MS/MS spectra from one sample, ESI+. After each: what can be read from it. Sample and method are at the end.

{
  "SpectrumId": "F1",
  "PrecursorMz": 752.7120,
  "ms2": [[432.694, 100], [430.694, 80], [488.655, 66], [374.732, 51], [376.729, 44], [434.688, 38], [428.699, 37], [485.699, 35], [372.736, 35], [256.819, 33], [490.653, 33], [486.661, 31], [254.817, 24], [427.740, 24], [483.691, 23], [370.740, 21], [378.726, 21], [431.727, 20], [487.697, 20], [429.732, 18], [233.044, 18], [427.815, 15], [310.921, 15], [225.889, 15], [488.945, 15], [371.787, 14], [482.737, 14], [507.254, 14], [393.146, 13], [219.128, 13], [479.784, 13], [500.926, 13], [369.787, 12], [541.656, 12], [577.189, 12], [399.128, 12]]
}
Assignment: Tentative composition C47H94NO5+. Much of the strong signal is not assigned to this ion. Eluted at 635 s.

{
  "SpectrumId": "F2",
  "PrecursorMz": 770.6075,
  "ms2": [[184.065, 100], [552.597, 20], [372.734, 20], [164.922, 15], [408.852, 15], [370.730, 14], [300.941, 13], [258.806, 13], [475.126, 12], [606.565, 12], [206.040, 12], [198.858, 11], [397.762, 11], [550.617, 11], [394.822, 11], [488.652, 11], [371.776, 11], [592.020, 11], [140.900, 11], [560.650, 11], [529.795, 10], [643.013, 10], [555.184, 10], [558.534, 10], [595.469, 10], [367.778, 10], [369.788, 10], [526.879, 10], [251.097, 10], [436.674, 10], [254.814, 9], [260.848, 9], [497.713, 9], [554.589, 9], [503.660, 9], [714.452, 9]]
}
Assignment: A weak lead: PC O-36:3, C44H85NO7P, [M]+. Much of the strong signal is not assigned to this ion. Eluted at 442 s.

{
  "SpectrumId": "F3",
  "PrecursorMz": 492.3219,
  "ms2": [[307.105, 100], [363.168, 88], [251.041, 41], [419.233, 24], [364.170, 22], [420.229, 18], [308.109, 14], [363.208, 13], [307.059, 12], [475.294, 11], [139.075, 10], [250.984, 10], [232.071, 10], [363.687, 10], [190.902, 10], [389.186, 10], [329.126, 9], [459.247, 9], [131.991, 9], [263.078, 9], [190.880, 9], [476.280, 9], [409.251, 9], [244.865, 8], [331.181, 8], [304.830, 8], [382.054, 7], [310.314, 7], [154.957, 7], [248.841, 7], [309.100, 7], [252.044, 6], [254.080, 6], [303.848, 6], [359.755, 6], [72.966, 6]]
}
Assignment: Tentative composition C30H42N3O3+. Eluted at 493 s.

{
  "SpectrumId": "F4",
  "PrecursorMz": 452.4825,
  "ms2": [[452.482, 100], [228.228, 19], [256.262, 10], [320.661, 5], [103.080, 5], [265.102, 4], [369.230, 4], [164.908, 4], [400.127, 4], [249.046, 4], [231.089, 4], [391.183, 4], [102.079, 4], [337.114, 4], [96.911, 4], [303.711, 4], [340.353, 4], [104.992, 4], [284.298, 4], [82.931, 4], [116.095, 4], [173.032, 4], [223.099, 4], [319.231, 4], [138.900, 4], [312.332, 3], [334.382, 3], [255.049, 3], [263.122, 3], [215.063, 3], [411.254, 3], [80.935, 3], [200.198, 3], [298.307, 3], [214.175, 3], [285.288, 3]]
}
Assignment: Tentative composition C30H62NO+. This scan alone may not settle the call. Eluted at 713 s.

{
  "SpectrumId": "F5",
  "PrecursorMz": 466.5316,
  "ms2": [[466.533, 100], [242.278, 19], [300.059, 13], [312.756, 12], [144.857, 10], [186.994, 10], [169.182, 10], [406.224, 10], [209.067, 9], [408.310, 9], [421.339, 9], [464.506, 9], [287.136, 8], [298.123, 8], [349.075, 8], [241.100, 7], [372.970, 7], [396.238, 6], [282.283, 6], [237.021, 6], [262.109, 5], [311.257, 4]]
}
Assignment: Tentative composition C32H68N+. This scan alone may not settle the call. Eluted at 554 s.

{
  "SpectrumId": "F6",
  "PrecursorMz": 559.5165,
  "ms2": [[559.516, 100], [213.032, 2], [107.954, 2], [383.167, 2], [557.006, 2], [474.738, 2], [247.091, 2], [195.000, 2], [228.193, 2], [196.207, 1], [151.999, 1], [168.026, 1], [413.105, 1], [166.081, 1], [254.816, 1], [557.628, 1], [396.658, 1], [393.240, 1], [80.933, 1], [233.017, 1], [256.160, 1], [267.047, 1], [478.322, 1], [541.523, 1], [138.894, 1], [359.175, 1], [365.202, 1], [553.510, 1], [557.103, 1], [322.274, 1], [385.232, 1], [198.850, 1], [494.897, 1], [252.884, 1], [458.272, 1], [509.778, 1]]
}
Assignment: Composition C34H68N2NaO2+; not identified further. This ion alone may not settle the call. Eluted at 737 s.

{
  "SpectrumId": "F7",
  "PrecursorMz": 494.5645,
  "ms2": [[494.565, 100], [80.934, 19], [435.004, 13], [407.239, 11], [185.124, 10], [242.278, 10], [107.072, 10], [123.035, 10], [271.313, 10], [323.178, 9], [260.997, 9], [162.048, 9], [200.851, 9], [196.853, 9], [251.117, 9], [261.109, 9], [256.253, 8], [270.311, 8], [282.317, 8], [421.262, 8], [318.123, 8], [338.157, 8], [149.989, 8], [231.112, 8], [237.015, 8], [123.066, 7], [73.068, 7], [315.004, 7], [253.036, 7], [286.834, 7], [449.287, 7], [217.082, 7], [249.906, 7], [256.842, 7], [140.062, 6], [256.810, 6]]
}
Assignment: Tentative composition C34H72N+. Eluted at 698 s.

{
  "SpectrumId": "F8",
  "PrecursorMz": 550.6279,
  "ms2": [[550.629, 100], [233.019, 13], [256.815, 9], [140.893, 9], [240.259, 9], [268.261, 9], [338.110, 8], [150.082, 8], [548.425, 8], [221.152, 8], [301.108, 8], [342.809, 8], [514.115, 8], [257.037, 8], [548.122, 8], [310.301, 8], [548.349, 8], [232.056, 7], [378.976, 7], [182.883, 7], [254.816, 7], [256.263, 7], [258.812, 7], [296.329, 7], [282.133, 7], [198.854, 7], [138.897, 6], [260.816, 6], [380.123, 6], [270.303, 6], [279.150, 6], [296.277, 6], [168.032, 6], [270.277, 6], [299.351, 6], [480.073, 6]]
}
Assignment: Tentative composition C38H80N+. Eluted at 714 s.

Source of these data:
Organism: Porites
MS platform: maXis
Study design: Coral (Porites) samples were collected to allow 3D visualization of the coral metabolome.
Material: coral tissue
Project: 3D Coral Metabolomics
Repository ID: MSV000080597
